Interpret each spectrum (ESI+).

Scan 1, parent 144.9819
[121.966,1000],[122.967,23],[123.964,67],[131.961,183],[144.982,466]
Likely inorganic or metal-containing ion. Confidence 0.80. RT 6.7 min.

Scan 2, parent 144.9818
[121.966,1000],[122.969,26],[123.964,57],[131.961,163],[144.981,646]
Likely inorganic or metal-containing ion. Confidence 0.80. RT 6.7 min.

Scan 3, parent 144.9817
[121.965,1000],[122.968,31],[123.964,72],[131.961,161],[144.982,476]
Likely inorganic or metal-containing ion. Confidence 0.80. RT 6.7 min.

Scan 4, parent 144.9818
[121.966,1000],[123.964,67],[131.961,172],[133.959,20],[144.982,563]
Likely inorganic or metal-containing ion. Confidence 0.80. RT 6.7 min.

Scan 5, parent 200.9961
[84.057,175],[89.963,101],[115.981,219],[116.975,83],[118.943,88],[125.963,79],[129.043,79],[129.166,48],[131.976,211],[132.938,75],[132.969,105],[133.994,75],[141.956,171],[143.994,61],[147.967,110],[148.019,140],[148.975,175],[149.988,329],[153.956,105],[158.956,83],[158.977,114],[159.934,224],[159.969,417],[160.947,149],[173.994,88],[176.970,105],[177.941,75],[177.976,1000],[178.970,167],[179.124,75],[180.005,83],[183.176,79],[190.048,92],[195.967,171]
Likely inorganic or metal-containing ion. A better scan would help confirm this. Confidence 0.78. RT 6.7 min.

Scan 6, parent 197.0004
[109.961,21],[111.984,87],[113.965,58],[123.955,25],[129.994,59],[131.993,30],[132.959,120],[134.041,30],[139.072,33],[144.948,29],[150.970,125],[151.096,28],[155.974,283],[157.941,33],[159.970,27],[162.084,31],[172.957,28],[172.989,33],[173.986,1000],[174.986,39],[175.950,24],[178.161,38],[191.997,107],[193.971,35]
Likely inorganic or metal-containing ion. Confidence 0.80. RT 6.7 min.

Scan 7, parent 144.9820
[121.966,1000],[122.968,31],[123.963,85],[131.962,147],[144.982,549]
Likely inorganic or metal-containing ion. Confidence 0.80. RT 6.7 min.

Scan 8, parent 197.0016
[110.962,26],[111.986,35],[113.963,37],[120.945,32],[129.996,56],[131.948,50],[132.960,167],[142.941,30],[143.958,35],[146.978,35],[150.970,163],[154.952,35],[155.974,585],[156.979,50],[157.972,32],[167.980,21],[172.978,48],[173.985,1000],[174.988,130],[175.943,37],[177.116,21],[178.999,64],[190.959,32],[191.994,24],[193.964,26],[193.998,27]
Likely inorganic or metal-containing ion. Confidence 0.80. RT 6.7 min.

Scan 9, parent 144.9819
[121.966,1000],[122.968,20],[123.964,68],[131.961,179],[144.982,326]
Likely inorganic or metal-containing ion. Confidence 0.80. RT 6.7 min.

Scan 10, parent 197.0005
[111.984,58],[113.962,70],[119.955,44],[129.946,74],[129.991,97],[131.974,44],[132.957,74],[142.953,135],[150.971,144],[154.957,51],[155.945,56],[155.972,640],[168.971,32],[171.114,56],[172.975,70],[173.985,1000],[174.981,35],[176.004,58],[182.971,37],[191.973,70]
Likely inorganic or metal-containing ion. Confidence 0.80. RT 6.7 min.

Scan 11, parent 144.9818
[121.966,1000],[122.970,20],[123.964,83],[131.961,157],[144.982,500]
Likely inorganic or metal-containing ion. Confidence 0.80. RT 6.7 min.

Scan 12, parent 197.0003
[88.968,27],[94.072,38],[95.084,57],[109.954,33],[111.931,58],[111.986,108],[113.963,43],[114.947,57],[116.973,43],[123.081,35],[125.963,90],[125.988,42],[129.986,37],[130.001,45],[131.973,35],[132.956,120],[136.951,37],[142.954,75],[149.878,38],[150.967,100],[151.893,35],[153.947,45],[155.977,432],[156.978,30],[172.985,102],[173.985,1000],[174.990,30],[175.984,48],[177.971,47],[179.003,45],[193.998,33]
Likely inorganic or metal-containing ion. Confidence 0.80. RT 6.8 min.

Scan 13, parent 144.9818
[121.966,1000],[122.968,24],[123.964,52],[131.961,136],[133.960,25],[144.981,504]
Likely inorganic or metal-containing ion. Confidence 0.80. RT 6.8 min.

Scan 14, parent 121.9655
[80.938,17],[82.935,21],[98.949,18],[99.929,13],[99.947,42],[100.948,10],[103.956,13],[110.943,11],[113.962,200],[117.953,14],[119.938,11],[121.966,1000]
Likely inorganic or metal-containing ion. Confidence 0.80. RT 6.8 min.

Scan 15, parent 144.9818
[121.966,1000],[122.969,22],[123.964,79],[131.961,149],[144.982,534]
Likely inorganic or metal-containing ion. Confidence 0.80. RT 6.8 min.

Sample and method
Mass spectrometer: maXis 4G
Sample: run type: pooled QC
Study: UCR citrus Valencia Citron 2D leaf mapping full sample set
